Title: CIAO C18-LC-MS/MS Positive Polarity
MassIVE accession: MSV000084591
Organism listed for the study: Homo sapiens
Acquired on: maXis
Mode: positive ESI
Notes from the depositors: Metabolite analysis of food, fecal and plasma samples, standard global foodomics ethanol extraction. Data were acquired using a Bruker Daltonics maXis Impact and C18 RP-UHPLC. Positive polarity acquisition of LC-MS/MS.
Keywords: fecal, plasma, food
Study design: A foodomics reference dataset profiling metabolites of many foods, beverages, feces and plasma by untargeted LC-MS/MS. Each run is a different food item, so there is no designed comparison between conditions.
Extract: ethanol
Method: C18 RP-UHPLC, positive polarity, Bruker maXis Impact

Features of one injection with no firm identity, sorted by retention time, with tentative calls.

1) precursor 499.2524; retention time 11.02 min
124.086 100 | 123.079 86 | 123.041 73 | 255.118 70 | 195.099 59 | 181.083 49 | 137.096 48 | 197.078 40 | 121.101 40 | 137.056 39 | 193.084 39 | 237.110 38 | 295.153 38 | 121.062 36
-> Best ion formula, uncertain: C23H40NaO10+.
Fragment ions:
  295.153 C16H23O5+
  137.096 C9H13O+
  121.101 C9H13+
  121.062 C6H10NaO+

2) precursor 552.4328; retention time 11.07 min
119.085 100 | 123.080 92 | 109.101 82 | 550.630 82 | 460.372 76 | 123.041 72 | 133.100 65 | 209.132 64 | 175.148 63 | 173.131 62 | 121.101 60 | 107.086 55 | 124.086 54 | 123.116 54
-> By mass alone: 121.101 C9H13+, 109.101 C8H13+, 107.086 C8H11+.

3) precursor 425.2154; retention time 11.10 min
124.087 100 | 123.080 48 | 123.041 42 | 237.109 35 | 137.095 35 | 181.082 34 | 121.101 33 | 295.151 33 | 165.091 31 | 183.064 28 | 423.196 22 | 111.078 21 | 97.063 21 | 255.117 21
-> Ion C20H34NaO8+, likely [M+Na]+ of C20H34O8; structure open. This scan alone may not settle the call.
Fragment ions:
  165.091 C10H13O2+
  137.095 C9H13O+
  121.101 C9H13+
  111.078 C5H12NaO+

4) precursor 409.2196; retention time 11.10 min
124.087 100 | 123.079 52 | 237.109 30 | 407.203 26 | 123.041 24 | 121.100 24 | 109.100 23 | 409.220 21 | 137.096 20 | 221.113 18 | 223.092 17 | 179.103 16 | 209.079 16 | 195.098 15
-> Ranked ion formulas (unconfirmed): C20H34NaO7+ (score 0.10, explains 96%).

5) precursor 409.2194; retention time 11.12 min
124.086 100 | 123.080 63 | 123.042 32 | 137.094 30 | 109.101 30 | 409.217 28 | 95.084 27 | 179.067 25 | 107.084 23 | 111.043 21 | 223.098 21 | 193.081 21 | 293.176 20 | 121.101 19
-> By mass alone: 121.101 C9H13+, 109.101 C8H13+. Ranked ion formulas (unconfirmed): C20H34NaO7+ (score 0.10, explains 96%).

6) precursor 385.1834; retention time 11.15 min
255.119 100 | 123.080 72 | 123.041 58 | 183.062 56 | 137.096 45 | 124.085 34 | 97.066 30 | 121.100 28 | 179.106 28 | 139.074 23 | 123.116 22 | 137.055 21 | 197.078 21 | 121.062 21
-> By mass alone: 123.116 C9H15+, 97.066 C6H9O+. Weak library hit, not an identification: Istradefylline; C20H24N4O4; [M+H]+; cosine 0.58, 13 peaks.

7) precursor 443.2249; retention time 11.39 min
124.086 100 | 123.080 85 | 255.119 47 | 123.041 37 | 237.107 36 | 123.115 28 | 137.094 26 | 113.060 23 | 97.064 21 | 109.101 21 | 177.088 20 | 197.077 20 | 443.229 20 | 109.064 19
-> Best ion formula, uncertain: C20H36NaO9+. Another ion of the same compound would help confirm this.
Fragment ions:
  177.088 C9H14NaO2+
  113.060 C6H9O2+
  109.101 C8H13+
  109.064 C7H9O+
  97.064 C6H9O+

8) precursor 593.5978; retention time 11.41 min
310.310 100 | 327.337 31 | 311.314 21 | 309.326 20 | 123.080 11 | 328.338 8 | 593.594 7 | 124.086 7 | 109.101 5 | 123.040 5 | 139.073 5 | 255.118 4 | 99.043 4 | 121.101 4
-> [M+H]+ of C38H76N2O2; probably CCCCCCCCCCCCCCCCCC(=O)NCCNC(=O)CCCCCCCCCCCCCCCCC or a near isomer. Class: Fatty Acyls.
Chance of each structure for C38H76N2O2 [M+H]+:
  CCCCCCCCCCCCCCCCCC(=O)NCCNC(=O)CCCCCCCCCCCCCCCCC, p=0.71
  other, p=0.29
Fragment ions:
  593.594 C38H77N2O2+ (precursor)
  327.337 C20H43N2O+
  310.310 C20H40NO+
  309.326 C20H41N2+
  139.073 C8H11O2+
  121.101 C9H13+
  109.101 C8H13+
  99.043 C5H7O2+
